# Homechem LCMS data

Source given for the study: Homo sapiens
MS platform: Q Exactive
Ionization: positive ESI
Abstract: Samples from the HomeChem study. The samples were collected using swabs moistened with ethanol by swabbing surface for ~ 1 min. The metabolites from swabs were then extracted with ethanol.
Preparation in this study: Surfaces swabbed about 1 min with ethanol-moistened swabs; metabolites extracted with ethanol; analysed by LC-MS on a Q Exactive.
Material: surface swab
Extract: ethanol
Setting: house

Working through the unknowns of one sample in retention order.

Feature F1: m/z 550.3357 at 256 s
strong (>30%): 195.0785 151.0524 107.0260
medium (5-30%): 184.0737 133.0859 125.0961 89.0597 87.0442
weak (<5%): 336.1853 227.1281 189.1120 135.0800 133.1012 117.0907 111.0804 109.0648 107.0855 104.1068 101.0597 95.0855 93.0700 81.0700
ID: Best ion formula, uncertain: C26H44N7O6+. The call may need more than this one scan. Much of the strong signal is not assigned to this ion.

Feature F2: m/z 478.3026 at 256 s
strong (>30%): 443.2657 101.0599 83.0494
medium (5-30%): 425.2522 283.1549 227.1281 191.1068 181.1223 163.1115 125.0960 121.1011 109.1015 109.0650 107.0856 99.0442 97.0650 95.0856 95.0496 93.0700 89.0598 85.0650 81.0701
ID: Best ion formula, uncertain: C23H44NO9+. (p = 0.85).
Peak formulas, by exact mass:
- 443.2657 C23H39O8+
- 227.1281 C12H19O4+
- 191.1068 C12H15O2+
- 181.1223 C11H17O2+
- 163.1115 C11H15O+
- 125.0960 C8H13O+
- 121.1011 C9H13+
- 109.1015 C8H13+
- 109.0650 C7H9O+
- 107.0856 C8H11+
- 101.0599 C5H9O2+
- 99.0442 C5H7O2+
- 97.0650 C6H9O+
- 95.0856 C7H11+
- 95.0496 C6H7O+
- 93.0700 C7H9+
- 89.0598 C4H9O2+
- 85.0650 C5H9O+
- 83.0494 C5H7O+
- 81.0701 C6H9+

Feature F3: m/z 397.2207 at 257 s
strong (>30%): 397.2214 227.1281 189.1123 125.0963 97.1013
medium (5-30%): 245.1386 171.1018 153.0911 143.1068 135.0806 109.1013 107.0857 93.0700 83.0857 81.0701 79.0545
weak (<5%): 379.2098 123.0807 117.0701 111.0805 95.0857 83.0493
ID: Best ion formula, uncertain: C19H34NaO7+. This ion alone may not settle the call. (p = 0.72).
Peak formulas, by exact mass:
- 397.2214 C19H34NaO7+ (precursor)
- 245.1386 C12H21O5+
- 227.1281 C12H19O4+
- 189.1123 C9H17O4+
- 171.1018 C9H15O3+
- 153.0911 C9H13O2+
- 143.1068 C8H15O2+
- 135.0806 C9H11O+
- 125.0963 C8H13O+
- 117.0701 C9H9+
- 111.0805 C7H11O+
- 109.1013 C8H13+
- 107.0857 C8H11+
- 97.1013 C7H13+
- 93.0700 C7H9+
- 83.0857 C6H11+
- 81.0701 C6H9+
- 79.0545 C6H7+

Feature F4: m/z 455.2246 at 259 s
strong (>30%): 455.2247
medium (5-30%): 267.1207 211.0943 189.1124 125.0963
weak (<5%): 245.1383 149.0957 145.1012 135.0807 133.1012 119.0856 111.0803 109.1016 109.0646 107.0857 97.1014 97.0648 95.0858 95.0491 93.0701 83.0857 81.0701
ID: Best ion formula, uncertain: C21H36NaO9+.
Peak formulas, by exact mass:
- 455.2247 C21H36NaO9+ (precursor)
- 267.1207 C12H20NaO5+
- 245.1383 C12H21O5+
- 211.0943 C9H16NaO4+
- 189.1124 C9H17O4+
- 149.0957 C10H13O+
- 145.1012 C11H13+
- 135.0807 C9H11O+
- 133.1012 C10H13+
- 125.0963 C8H13O+
- 119.0856 C9H11+
- 111.0803 C7H11O+
- 109.1016 C8H13+
- 109.0646 C7H9O+
- 107.0857 C8H11+
- 97.1014 C7H13+
- 97.0648 C6H9O+
- 95.0858 C7H11+
- 95.0491 C6H7O+
- 93.0701 C7H9+
- 83.0857 C6H11+
- 81.0701 C6H9+

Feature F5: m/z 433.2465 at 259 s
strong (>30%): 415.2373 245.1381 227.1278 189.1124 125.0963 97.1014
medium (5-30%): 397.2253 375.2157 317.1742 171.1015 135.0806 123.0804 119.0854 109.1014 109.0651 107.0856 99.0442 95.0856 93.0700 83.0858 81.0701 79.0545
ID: Reads as magnesium adduct ion (MgC18H39N3O5S+). (p = 0.54)

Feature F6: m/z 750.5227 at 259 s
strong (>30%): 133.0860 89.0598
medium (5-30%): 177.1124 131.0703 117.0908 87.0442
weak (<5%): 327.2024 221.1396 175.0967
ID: Small ions: 133.0860 C6H13O3+, 131.0703 C6H11O3+, 117.0908 C6H13O2+, 89.0598 C4H9O2+, 87.0442 C4H7O2+. Commonly read as 133.0860 (polyethylene glycol unit), 89.0598 (polyethylene glycol unit), though other structures fit. No formula scored well. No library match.

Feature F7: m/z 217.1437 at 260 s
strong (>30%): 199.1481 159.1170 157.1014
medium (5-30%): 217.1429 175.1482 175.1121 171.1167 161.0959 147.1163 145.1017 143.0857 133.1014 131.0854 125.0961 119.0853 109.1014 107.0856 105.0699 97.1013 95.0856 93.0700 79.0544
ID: Likely formula C11H20O4 ([M+H]+, ion C11H21O4+).

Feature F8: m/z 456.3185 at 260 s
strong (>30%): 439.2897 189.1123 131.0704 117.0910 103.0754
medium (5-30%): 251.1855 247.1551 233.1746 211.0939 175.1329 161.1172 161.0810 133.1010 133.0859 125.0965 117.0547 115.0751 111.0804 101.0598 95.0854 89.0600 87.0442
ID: Likely formula C21H42O9 ([M+NH4]+, ion C21H46NO9+). This scan alone may not settle the call. (p = 0.85).
Peak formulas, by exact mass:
- 439.2897 C21H43O9+
- 251.1855 C12H27O5+
- 247.1551 C12H23O5+
- 233.1746 C12H25O4+
- 189.1123 C9H17O4+
- 175.1329 C9H19O3+
- 161.1172 C8H17O3+
- 161.0810 C7H13O4+
- 133.1010 C10H13+
- 133.0859 C6H13O3+
- 131.0704 C6H11O3+
- 125.0965 C8H13O+
- 117.0910 C6H13O2+
- 117.0547 C5H9O3+
- 115.0751 C6H11O2+
- 111.0804 C7H11O+
- 103.0754 C5H11O2+
- 101.0598 C5H9O2+
- 95.0854 C7H11+
- 89.0600 C4H9O2+
- 87.0442 C4H7O2+
